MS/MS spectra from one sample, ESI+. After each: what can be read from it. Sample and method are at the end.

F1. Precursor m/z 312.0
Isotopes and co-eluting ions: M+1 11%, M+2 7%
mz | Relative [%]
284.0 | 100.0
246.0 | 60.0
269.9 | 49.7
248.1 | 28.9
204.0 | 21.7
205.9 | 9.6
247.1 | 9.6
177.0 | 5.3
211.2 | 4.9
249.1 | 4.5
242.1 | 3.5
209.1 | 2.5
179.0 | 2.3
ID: Likely inorganic or metal-containing ion. This scan alone may not settle the call. Confidence 0.78. Retention 3.0 min. Collision energy 35.

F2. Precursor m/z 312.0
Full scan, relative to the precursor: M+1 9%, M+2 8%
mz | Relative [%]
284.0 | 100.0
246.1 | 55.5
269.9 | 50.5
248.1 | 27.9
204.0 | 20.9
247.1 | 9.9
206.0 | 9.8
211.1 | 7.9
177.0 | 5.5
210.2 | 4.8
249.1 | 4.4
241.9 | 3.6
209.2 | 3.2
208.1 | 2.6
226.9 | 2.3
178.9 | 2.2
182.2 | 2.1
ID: Likely inorganic or metal-containing ion. This scan alone may not settle the call. Confidence 0.78. Retention 3.0 min. Collision energy 35.

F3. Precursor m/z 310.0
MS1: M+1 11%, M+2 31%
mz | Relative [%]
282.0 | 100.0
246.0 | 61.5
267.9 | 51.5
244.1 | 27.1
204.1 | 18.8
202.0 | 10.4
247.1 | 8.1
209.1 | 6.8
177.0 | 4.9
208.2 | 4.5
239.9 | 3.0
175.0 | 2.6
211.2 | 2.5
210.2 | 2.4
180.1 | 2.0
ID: Likely inorganic or metal-containing ion. Confidence 0.80. Retention 3.1 min. Collision energy 35.

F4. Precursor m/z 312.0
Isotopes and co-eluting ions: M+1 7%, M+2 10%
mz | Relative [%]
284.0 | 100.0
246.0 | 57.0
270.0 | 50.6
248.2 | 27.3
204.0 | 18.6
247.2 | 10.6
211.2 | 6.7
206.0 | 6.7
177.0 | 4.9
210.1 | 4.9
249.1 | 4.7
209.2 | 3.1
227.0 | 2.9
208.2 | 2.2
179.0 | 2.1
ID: Likely inorganic or metal-containing ion. This scan alone may not settle the call. Confidence 0.78. Retention 3.1 min. Collision energy 35.

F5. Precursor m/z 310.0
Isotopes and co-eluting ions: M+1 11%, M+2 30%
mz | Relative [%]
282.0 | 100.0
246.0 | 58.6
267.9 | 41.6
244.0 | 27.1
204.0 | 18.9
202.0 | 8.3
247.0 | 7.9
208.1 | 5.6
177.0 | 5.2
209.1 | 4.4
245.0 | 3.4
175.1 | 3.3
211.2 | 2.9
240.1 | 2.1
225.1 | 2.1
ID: Likely inorganic or metal-containing ion. This scan alone may not settle the call. Confidence 0.78. Retention 3.0 min. Collision energy 35.

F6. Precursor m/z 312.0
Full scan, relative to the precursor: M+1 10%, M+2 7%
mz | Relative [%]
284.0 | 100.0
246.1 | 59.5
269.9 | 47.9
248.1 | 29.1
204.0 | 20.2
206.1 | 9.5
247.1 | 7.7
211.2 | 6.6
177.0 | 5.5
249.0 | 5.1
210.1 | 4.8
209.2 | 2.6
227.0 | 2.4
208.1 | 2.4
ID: Likely inorganic or metal-containing ion. This scan alone may not settle the call. Confidence 0.78. Retention 3.1 min. Collision energy 35.

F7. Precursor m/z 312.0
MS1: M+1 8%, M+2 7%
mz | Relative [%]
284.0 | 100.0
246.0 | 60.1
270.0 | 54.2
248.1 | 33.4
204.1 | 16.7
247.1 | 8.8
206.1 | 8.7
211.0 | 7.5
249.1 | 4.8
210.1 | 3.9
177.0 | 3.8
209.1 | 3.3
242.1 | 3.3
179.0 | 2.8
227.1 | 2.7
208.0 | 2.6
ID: Likely inorganic or metal-containing ion. This scan alone may not settle the call. Confidence 0.78. Retention 3.0 min. Collision energy 35.

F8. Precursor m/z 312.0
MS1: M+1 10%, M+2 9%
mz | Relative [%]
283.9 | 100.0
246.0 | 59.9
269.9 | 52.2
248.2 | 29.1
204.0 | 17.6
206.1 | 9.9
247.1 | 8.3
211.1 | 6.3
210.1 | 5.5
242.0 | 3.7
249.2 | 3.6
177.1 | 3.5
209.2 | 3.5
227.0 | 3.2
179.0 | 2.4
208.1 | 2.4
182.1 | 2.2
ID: Likely inorganic or metal-containing ion. This scan alone may not settle the call. Confidence 0.78. Retention 3.1 min. Collision energy 35.

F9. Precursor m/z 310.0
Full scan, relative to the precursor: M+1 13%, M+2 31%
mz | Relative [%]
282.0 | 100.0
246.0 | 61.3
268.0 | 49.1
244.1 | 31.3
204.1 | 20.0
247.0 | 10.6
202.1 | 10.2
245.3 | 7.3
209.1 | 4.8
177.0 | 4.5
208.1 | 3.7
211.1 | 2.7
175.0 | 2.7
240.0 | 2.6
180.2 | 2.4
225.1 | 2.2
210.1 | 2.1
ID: Likely inorganic or metal-containing ion. This scan alone may not settle the call. Confidence 0.78. Retention 3.0 min. Collision energy 35.

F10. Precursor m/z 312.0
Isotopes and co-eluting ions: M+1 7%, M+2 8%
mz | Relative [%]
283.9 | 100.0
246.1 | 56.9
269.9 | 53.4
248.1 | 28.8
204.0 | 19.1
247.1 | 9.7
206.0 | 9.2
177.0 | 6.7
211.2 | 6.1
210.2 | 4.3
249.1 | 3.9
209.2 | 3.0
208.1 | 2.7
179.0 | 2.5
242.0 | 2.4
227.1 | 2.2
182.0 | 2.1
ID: Likely inorganic or metal-containing ion. This scan alone may not settle the call. Confidence 0.78. Retention 2.9 min. Collision energy 35.

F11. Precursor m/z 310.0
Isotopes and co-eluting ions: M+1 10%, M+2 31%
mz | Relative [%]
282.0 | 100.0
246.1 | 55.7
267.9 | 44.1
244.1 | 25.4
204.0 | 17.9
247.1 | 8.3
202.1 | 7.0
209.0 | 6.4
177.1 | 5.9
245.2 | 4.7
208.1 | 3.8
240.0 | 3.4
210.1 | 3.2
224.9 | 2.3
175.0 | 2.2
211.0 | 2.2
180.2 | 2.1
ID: Likely inorganic or metal-containing ion. This scan alone may not settle the call. Confidence 0.78. Retention 3.1 min. Collision energy 35.

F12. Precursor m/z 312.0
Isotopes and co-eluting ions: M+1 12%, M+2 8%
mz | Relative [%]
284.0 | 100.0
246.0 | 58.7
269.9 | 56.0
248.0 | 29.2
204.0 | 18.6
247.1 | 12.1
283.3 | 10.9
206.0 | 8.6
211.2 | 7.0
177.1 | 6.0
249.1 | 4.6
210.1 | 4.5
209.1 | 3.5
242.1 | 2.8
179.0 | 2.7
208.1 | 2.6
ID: Likely inorganic or metal-containing ion. This scan alone may not settle the call. Confidence 0.78. Retention 3.1 min. Collision energy 35.

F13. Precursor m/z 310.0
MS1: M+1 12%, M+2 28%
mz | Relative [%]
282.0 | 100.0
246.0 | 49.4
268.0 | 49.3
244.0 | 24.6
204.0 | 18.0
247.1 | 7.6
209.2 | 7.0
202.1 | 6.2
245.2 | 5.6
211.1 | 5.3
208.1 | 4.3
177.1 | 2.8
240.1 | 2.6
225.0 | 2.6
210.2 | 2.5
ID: Likely inorganic or metal-containing ion. This scan alone may not settle the call. Confidence 0.78. Retention 3.1 min. Collision energy 35.

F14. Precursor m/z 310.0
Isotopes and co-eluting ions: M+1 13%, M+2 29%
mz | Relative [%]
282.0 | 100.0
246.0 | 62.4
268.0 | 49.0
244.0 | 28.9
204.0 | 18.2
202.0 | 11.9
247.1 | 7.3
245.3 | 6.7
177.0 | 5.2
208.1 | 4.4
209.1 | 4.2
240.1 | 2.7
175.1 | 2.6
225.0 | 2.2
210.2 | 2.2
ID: Likely inorganic or metal-containing ion. This scan alone may not settle the call. Confidence 0.78. Retention 3.0 min. Collision energy 35.

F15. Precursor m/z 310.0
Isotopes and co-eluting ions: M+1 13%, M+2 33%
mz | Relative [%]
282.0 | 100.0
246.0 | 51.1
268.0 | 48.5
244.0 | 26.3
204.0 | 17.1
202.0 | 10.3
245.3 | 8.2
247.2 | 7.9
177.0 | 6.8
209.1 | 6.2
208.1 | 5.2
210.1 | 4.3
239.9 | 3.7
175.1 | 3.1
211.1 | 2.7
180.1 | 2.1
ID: Likely inorganic or metal-containing ion. This scan alone may not settle the call. Confidence 0.78. Retention 3.0 min. Collision energy 35.

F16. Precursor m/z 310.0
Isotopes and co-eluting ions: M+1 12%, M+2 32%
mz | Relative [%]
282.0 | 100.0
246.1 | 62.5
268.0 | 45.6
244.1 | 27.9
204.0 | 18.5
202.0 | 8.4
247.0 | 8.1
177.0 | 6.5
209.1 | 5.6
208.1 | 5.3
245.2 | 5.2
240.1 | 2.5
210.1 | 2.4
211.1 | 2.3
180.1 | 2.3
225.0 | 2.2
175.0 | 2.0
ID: Likely inorganic or metal-containing ion. This scan alone may not settle the call. Confidence 0.78. Retention 2.9 min. Collision energy 35.

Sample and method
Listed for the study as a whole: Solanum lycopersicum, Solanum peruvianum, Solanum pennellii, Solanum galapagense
MS platform: LTQ-FT (Thermo Fisher Scientific)
Run details: organism: Solanum lycopersicum; tissue: fruit; cultivar: Micro-Tom
Study: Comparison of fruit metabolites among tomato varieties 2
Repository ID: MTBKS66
